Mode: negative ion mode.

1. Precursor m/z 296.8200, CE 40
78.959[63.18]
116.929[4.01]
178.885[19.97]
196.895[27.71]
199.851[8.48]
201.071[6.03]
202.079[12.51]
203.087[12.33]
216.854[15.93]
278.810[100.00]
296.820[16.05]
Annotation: Likely inorganic or metal-containing ion. Retention time: 5.8 min.

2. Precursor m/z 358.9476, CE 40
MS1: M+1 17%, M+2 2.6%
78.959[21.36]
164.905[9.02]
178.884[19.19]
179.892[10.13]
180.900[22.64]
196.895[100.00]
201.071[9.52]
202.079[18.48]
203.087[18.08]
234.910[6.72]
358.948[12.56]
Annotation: Likely inorganic or metal-containing ion. Retention time: 5.8 min.

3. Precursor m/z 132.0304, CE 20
60.429[18.35]
62.468[16.39]
87.393[21.51]
88.041[48.56] <C3H6NO2- loss of CO2>
93.142[17.61]
115.005[31.47] <C4H3O4- loss of NH3>
132.031[100.00] <C4H6NO4- precursor>
Annotation: Ion C4H6NO4-, likely [M-H]- of C4H7NO4; structure open. A better scan would help confirm this. Retention time: 5.9 min.
Structure candidates for C4H7NO4 [M-H]-, most likely first: Aspartic acid, NC(CC(=O)O)C(=O)O: 0.39 | something else: 0.61

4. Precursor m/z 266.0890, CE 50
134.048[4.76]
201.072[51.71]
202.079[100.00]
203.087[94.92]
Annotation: Best ion formula, uncertain: C10H12N5O4-. Some main peaks are unassigned, so the spectrum may be mixed. Retention time: 5.9 min.

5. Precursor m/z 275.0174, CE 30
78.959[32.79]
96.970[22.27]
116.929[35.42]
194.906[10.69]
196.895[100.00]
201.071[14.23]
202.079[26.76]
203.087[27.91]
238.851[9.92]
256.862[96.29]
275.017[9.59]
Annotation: Ion C6H12O10P-, likely [M-H]- of C6H13O10P; structure open. Some main peaks are unassigned, so the spectrum may be mixed. The spectrum may be mixed. Retention time: 5.9 min.

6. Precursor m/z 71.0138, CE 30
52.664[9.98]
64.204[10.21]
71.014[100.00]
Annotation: Ion formula C3H3O2-; adduct and structure open. May be an in-source fragment. Retention time: 5.9 min.

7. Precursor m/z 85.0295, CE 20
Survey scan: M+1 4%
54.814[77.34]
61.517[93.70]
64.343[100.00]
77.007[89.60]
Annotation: Ion formula C4H5O2-; adduct and structure open. May be an in-source fragment. Some main peaks are unassigned, so the spectrum may be mixed. Retention time: 5.9 min.

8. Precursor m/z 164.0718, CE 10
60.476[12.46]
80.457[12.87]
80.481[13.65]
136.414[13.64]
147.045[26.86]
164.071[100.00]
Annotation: Ion formula C9H10NO2-; adduct and structure open. A better scan would help confirm this. Retention time: 5.9 min.

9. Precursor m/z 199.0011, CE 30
78.959[100.00] <O3P->
96.970[4.23] <H2O4P->
180.883[10.04]
196.894[4.46]
Annotation: Ion C4H8O7P-, likely [M-H]- of C4H9O7P; structure open. The spectrum may be mixed. Retention time: 5.9 min.
Structure candidates for C4H9O7P [M-H]-, most likely first: Erythrose 4-phosphate, O=CC(O)C(O)COP(=O)(O)O: 0.17 | 3-hydroxy-2-phosphonooxybutanoic acid, CC(O)C(OP(=O)(O)O)C(=O)O: 0.06 | [(3R,4S)-3,4-dihydroxyoxolan-2-yl] dihydrogen phosphate, O=P(O)(O)OC1OCC(O)C1O: 0.06 | something else: 0.71

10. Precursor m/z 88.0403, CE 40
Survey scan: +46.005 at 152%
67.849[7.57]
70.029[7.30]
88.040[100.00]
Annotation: Best ion formula, uncertain: C3H6NO2-. A better scan would help confirm this. Retention time: 5.9 min.

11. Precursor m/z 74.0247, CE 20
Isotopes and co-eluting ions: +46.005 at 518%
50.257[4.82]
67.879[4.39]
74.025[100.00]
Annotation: Ion formula C2H4NO2-; adduct and structure open. May be an in-source fragment. Retention time: 5.9 min.

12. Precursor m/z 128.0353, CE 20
85.030[36.16] <C4H5O2- loss of HNCO>
99.994[3.72]
128.035[100.00] <C5H6NO3- precursor>
Annotation: Tentatively dimethadione, CC1(C)OC(=O)N=C1O (C5H7NO3, [M-H]-). Retention time: 5.9 min.
Structure candidates for C5H7NO3 [M-H]-, most likely first: dimethadione, CC1(C)OC(=O)N=C1O: 0.52 | 4-hydroxypiperidine-2,6-dione, O=C1CC(O)CC(=O)N1: 0.10 | 6-methyl-1,3-oxazinane-2,4-dione, CC1CC(=O)NC(=O)O1: 0.06 | formamido 2-methylprop-2-enoate, C=C(C)C(=O)ONC=O: 0.03 | something else: 0.29

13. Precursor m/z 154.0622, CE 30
52.474[13.68]
93.046[23.36] <C5H5N2- loss of CH3NO2>
102.489[15.65]
137.035[18.49] <C6H5N2O2- loss of NH3>
154.062[100.00] <C6H8N3O2- precursor>
Annotation: Ion formula C6H8N3O2-; adduct and structure open. Likely class: Carboxylic acids and derivatives. Retention time: 5.9 min.

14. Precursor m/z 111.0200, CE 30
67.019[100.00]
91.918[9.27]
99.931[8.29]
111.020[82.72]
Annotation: Ion C4H3N2O2-, likely [M-H]- of C4H4N2O2; structure open. The spectrum may be mixed. Retention time: 5.9 min.

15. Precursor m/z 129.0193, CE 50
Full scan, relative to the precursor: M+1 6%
85.030[100.00] <C4H5O2- loss of CO2>
129.020[8.98] <C5H5O4- precursor>
Annotation: Ion formula C5H5O4-; adduct and structure open. Another ion of the same compound would help confirm this. Retention time: 5.9 min.

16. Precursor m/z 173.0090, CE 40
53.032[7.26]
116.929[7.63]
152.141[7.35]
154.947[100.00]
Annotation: Ion formula C6H5O6-; adduct and structure open. A better scan would help confirm this. Some main peaks are unassigned, so the spectrum may be mixed. Retention time: 6.0 min.

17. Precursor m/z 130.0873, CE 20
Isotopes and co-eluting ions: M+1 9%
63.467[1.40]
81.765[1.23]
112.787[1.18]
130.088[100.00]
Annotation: Ion formula C6H12NO2-; adduct and structure open. A better scan would help confirm this. Retention time: 6.0 min.

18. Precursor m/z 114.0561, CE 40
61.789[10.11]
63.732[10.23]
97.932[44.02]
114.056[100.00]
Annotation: Best ion formula, uncertain: C5H8NO2-. A better scan would help confirm this. Retention time: 6.0 min.

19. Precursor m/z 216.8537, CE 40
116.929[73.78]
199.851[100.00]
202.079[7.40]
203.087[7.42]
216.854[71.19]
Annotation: Likely inorganic or metal-containing ion. Retention time: 6.0 min.

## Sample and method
Instrument: Thermo Orbitrap Exploris 120
Preparation in this study: Cells extracted with cold 80% methanol, sonicated, dried under nitrogen and reconstituted. HILIC ( Atlantis Premier BEH Z-HILIC) on Orbitrap Exploris 120, negative ESI, m/z 70-1050, MS2 HCD.
Run type: pooled QC
Sample: chromatography: HILIC; Atlantis Premier BEH Z-HILIC Column (2.1 × 100 mm, 1.7 μm); material: Colon
Project: Metabolic Flux Analysis of Glycolysis and the Pentose Phosphate Pathway Using U-¹³C-Glucose Stable Isotope Tracing in WT type and TIGAR-knockout HIEC-6 cells
Accession: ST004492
